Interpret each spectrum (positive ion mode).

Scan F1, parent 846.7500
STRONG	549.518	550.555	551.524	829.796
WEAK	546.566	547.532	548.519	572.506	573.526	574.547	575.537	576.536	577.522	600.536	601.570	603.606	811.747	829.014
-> Ion formula C53H100NO6+; adduct and structure open. A better scan would help confirm this. Some main peaks are unassigned, so the spectrum may be mixed. Retention time: 26.9 min.

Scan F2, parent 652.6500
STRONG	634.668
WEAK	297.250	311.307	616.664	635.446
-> Ion formula probably C42H84NO3+. The selected precursor is its M+2 isotope peak. Retention time: 25.4 min.

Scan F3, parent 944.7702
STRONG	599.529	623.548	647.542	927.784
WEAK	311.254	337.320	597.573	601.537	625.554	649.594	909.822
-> Ion formula C61H102NO6+; adduct and structure open. A better scan would help confirm this. Confidence 0.96. Retention time: 26.6 min.
Fragment ions: 599.529 = C39H69NO3+• | 601.537 = C43H69O+ | 647.542 = C44H71O3+

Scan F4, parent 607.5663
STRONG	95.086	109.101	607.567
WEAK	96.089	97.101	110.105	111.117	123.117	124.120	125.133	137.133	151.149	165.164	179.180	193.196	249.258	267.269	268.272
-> Ion formula C39H75O4+; adduct and structure open. Confidence 1.00. Retention time: 25.1 min.
Fragment ions: 95.086 = C7H11+ | 97.101 = C7H13+ | 109.101 = C8H13+ | 111.117 = C8H15+ | 123.117 = C9H15+ | 125.133 = C9H17+ | 137.133 = C10H17+ | 151.149 = C11H19+ | 165.164 = C12H21+ | 193.196 = C14H25+ | 249.258 = C18H33+ | 267.269 = C18H35O+ | 607.567 = C39H75O4+ (precursor)

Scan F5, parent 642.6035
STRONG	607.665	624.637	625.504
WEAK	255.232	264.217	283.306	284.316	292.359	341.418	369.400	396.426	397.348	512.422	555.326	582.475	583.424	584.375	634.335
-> Ion formula probably C39H80NO5+. Retention time: 25.3 min.

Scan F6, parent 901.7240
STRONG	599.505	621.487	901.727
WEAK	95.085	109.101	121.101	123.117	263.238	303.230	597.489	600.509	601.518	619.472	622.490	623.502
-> Ion formula probably C57H98NaO6+. Retention time: 26.9 min.
Fragment ions: 95.085 = C7H11+ | 109.101 = C8H13+ | 123.117 = C9H15+ | 263.238 = C18H31O+ | 303.230 = C18H32NaO2+ | 599.505 = C39H67O4+ | 901.727 = C57H98NaO6+ (precursor)

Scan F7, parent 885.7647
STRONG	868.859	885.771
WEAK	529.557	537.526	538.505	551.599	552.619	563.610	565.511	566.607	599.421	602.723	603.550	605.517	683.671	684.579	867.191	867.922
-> Ion formula probably C55H101N2O6+. This ion alone may not settle the call. Retention time: 26.9 min.

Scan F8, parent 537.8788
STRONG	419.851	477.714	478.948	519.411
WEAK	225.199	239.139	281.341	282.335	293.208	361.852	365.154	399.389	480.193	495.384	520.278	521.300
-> Reads as inorganic or metal-containing ion. A better scan would help confirm this. Confidence 0.78. Retention time: 25.9 min.

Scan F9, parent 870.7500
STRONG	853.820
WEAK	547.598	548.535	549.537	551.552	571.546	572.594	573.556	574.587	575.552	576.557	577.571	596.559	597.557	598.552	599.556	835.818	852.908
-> Ion formula probably C55H98NO6+. The selected precursor is its M+2 isotope peak. Retention time: 26.6 min.

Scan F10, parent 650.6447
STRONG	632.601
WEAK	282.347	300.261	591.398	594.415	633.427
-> Ion formula C42H84NO3+; adduct and structure open. A better scan would help confirm this. Some main peaks are unassigned, so the spectrum may be mixed. Retention time: 25.5 min.

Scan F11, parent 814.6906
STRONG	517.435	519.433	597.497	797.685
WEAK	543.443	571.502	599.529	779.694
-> Ion formula C51H92NO6+; adduct and structure open. Retention time: 25.8 min.

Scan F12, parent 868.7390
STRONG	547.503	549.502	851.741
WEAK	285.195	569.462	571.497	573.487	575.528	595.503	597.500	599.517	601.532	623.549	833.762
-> Ion formula C55H98NO6+; adduct and structure open. A better scan would help confirm this. Retention time: 26.7 min.

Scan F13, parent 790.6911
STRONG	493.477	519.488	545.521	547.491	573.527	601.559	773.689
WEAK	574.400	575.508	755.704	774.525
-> Ion formula C49H92NO6+; adduct and structure open. A better scan would help confirm this. Retention time: 26.1 min.

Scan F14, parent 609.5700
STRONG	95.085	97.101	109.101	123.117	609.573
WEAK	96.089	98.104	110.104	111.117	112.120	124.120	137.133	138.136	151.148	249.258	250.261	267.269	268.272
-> Ranked ion formulas (unconfirmed): C41H73N2O+ (63% of fragment height). Small ions: 151.148 C11H19+, 137.133 C10H17+, 123.117 C9H15+, 111.117 C8H15+, 109.101 C8H13+, 97.101 C7H13+, 95.085 C7H11+. Retention time: 25.1 min.

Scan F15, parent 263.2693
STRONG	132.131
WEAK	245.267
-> Ion formula probably C14H35N2O2+. A better scan would help confirm this. Some main peaks are unassigned, so the spectrum may be mixed. Retention time: 25.5 min.

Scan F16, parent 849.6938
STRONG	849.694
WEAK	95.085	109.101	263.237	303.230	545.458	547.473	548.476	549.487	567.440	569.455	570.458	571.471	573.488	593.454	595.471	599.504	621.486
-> Ion formula probably C53H94NaO6+. Retention time: 26.8 min.
Fragment ions: 95.085 = C7H11+ | 109.101 = C8H13+ | 263.237 = C18H31O+ | 303.230 = C18H32NaO2+ | 545.458 = C35H61O4+ | 547.473 = C35H63O4+ | 593.454 = C37H62NaO4+ | 621.486 = C39H66NaO4+ | 849.694 = C53H94NaO6+ (precursor)

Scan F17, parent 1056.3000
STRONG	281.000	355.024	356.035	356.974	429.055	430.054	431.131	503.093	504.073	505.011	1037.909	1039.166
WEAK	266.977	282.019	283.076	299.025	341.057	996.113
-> Reads as siloxane background ion. A better scan would help confirm this. Confidence 0.87. Retention time: 25.2 min.

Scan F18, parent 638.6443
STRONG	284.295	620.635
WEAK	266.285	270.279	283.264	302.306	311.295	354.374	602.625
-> Likely the lipid Cer 41:0;O2 (C41H83NO3, [M+H]+). Confidence 0.81. Retention time: 25.3 min.
Fragment ions: 266.285 = C18H36N+ | 283.264 = C18H35O2+ | 284.295 = C18H38NO+ | 302.306 = C18H40NO2+ | 311.295 = C20H39O2+ | 354.374 = C23H48NO+ | 602.625 = C41H80NO+ loss of 2 H2O | 620.635 = C41H82NO2+ loss of H2O

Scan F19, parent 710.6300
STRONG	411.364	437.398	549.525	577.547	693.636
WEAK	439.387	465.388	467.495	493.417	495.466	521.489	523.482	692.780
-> Ion formula probably C43H84NO6+. Retention time: 25.4 min.

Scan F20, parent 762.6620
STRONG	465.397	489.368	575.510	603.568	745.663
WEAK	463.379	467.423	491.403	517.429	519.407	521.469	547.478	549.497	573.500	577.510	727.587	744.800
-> Ion formula probably C47H88NO6+. Retention time: 25.8 min.

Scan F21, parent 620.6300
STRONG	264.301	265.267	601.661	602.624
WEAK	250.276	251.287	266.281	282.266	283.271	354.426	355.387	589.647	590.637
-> Reads as inorganic or metal-containing ion. A better scan would help confirm this. Confidence 0.78. Retention time: 25.0 min.

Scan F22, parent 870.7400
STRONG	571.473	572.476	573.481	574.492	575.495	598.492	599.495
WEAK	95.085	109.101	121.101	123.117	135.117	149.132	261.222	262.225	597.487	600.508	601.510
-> Small ions: 149.132 C11H17+, 135.117 C10H15+, 123.117 C9H15+, 121.101 C9H13+, 109.101 C8H13+, 95.085 C7H11+. Retention time: 26.4 min.

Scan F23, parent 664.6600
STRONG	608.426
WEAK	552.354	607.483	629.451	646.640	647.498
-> Ion formula probably C43H86NO3+. A better scan would help confirm this. Some main peaks are unassigned, so the spectrum may be mixed. Retention time: 25.6 min.

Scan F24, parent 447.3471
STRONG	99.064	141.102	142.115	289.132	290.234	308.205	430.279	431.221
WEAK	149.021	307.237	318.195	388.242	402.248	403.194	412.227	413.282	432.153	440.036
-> Ion formula probably C28H47O4+. A better scan would help confirm this. Some main peaks are unassigned, so the spectrum may be mixed. Retention time: 25.8 min.

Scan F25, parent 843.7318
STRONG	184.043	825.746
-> Ion formula probably C49H100N2O6P+. A better scan would help confirm this. Confidence 0.82. Retention time: 25.2 min.

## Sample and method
Acquired on: LTQ Velos ETD
Study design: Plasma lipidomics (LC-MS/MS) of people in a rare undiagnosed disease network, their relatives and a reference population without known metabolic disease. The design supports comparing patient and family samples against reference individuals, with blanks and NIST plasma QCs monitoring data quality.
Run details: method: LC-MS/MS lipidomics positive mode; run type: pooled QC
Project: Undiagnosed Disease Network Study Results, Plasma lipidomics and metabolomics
